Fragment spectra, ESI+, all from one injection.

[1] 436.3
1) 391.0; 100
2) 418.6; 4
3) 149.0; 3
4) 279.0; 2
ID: Tentative composition C26H46NO4+. This spectrum alone may not be enough to confirm it. tR 549 s. Energy setting: 35.

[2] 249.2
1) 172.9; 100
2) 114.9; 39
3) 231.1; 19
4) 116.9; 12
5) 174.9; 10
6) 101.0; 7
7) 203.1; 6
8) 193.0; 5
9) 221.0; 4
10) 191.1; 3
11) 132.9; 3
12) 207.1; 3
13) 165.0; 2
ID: Tentative composition C13H29O4+. This spectrum alone may not be enough to confirm it. tR 510 s. Energy setting: 35.

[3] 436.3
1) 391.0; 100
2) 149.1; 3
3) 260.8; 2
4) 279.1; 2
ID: Tentative composition C26H46NO4+. This spectrum alone may not be enough to confirm it. tR 519 s. Energy setting: 35.

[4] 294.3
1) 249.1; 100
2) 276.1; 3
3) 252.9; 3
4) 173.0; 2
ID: Tentative composition C15H36NO4+. This spectrum alone may not be enough to confirm it. tR 546 s. Energy setting: 35.

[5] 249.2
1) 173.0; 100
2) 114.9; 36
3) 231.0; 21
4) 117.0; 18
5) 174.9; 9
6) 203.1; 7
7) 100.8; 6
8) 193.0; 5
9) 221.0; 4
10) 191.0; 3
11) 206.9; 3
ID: Tentative composition C13H29O4+. This spectrum alone may not be enough to confirm it. tR 534 s. Energy setting: 35.

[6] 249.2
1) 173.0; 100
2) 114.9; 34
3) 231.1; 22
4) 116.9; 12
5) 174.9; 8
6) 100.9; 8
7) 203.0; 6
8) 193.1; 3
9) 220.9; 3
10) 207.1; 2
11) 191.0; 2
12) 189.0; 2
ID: Tentative composition C13H29O4+. This spectrum alone may not be enough to confirm it. tR 541 s. Energy setting: 35.

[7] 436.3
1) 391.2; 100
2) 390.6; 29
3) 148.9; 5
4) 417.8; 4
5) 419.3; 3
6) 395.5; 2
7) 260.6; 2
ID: Tentative composition C26H46NO4+. This spectrum alone may not be enough to confirm it. tR 457 s. Energy setting: 35.

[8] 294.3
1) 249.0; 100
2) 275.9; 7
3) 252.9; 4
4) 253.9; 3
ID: Tentative composition C15H36NO4+. This spectrum alone may not be enough to confirm it. tR 524 s. Energy setting: 35.

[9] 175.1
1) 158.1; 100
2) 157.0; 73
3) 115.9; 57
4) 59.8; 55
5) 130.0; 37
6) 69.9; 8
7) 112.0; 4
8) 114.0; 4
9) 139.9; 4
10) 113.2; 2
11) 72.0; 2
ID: Tentative composition C6H15N4O2+. This spectrum alone may not be enough to confirm it. tR 692 s. Energy setting: 35.

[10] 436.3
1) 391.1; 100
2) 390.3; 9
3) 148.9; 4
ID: Tentative composition C26H46NO4+. This spectrum alone may not be enough to confirm it. tR 486 s. Energy setting: 35.

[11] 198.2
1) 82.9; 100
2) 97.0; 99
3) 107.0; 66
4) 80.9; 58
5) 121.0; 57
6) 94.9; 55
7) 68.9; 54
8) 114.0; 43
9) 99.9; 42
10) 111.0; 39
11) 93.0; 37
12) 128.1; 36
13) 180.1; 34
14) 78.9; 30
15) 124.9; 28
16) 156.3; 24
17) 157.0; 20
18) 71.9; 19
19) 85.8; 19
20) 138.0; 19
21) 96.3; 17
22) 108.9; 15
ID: Tentative composition C12H24NO+. This spectrum alone may not be enough to confirm it. tR 484 s. Energy setting: 35.

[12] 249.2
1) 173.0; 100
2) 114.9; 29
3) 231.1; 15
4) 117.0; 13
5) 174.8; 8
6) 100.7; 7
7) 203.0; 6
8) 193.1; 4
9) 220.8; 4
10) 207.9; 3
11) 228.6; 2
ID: Tentative composition C13H29O4+. This spectrum alone may not be enough to confirm it. tR 472 s. Energy setting: 35.

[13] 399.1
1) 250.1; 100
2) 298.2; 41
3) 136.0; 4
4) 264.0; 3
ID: Tentative composition C15H23N6O5S+. This spectrum alone may not be enough to confirm it. tR 696 s. Energy setting: 35.
Structure candidates for C15H23N6O5S [M+H]+, most likely first: S-adenosyl-L-methionine, C[S+](CCC(N)C(=O)O)CC1OC(n2cnc3c(N)ncnc32)C(O)C1O, p=30%; none of these, p=70%

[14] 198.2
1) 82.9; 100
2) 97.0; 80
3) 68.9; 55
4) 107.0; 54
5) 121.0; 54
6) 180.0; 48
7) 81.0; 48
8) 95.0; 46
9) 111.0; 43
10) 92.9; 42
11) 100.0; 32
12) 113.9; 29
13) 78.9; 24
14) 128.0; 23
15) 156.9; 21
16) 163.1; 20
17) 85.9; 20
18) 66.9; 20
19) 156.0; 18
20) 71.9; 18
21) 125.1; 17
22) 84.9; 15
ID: Tentative composition C12H24NO+. This spectrum alone may not be enough to confirm it. tR 516 s. Energy setting: 35.

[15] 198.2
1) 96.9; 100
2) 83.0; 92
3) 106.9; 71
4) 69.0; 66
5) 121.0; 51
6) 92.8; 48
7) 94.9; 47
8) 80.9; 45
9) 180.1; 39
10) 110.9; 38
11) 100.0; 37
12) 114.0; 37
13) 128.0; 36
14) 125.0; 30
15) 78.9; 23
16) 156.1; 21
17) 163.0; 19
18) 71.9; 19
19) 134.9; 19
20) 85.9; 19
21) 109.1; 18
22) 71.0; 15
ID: Tentative composition C12H24NO+. This spectrum alone may not be enough to confirm it. tR 545 s. Energy setting: 35.

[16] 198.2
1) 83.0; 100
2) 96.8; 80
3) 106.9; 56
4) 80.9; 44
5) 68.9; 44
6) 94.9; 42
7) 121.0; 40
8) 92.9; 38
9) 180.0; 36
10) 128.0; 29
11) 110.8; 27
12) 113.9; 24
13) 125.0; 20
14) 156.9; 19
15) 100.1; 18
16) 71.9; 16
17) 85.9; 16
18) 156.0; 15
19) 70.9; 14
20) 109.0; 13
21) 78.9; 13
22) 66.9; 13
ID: Tentative composition C12H24NO+. This spectrum alone may not be enough to confirm it. tR 512 s. Energy setting: 35.

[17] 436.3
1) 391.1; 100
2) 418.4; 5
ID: Tentative composition C26H46NO4+. This spectrum alone may not be enough to confirm it. tR 491 s. Energy setting: 35.

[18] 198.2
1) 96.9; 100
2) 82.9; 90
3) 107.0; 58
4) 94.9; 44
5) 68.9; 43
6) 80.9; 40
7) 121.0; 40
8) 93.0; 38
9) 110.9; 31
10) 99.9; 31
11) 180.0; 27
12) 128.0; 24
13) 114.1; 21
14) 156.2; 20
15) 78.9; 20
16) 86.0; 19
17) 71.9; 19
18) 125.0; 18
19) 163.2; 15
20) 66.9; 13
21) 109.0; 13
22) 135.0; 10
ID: Tentative composition C12H24NO+. This spectrum alone may not be enough to confirm it. tR 550 s. Energy setting: 35.

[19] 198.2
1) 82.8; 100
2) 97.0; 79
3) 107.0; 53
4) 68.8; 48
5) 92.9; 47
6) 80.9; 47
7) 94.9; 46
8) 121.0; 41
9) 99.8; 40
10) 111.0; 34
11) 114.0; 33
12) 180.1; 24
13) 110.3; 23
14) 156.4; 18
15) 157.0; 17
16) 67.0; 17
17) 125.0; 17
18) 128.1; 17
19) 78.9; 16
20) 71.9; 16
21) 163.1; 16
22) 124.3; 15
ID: Tentative composition C12H24NO+. This spectrum alone may not be enough to confirm it. tR 491 s. Energy setting: 35.

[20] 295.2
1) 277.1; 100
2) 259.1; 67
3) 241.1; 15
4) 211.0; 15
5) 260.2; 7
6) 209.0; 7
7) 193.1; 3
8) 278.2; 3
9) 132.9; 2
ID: Tentative composition C11H23N2O7+. This spectrum alone may not be enough to confirm it. tR 644 s. Energy setting: 35.

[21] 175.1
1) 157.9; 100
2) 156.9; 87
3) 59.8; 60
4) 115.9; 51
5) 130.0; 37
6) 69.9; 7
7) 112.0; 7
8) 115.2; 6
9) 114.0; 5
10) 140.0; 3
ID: Tentative composition C6H15N4O2+. This spectrum alone may not be enough to confirm it. tR 696 s. Energy setting: 35.

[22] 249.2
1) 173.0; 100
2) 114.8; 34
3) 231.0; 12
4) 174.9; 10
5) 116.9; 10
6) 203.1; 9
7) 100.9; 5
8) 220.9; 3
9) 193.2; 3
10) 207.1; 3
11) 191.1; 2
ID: Tentative composition C13H29O4+. This spectrum alone may not be enough to confirm it. tR 479 s. Energy setting: 35.

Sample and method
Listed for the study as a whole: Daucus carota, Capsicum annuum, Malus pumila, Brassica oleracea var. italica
Mass spectrometer: LTQ-FT (Thermo Fisher Scientific)
Run details: organism: Citrus unshiu; tissue: peeled fruit; isolate: KDRI2022_SE62_KP010
Title: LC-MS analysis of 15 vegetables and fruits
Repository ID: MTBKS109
